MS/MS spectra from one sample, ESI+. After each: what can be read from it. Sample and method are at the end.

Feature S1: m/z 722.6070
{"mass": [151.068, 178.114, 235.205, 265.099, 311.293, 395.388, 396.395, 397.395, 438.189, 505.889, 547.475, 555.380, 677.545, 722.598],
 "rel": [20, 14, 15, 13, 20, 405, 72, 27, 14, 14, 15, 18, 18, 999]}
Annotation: Ion formula probably C44H81O7+. What was isolated is the M+1 isotope of that ion. (p = 0.59). Eluted at 9.6 min.

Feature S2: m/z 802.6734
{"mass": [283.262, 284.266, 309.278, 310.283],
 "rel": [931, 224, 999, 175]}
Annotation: C46H92NO9+; most likely C46H88O9 as [M+NH4]+. No structure assigned. (p = 0.71). Eluted at 11.4 min.
Chance of each structure for C46H88O9 [M+NH4]+: CCCCCCCCC=CCCCCCCCC(=O)OCCOCCOCCOCCOCCOCCOC(=O)CCCCCCCCCCCCCCC (in silico), p=19% | other, p=81%
Annotated peaks: 283.262 C18H35O2+ | 309.278 C20H37O2+

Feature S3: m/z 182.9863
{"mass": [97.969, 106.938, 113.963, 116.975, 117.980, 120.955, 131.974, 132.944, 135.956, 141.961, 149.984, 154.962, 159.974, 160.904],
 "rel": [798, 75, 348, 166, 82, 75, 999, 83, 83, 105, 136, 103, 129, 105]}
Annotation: Reads as inorganic or metal-containing ion. (p = 0.80). Eluted at 13.1 min.

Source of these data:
Species: Actinomycetes
Preparation in this study: Actinomycete culture extracts (ethyl acetate, DCM/MeOH and other fractions); UltiMate 3000 UPLC with Bruker Maxis Q-TOF, ESI.
Data set: T ISH SEVEN STRAIN MODELLING
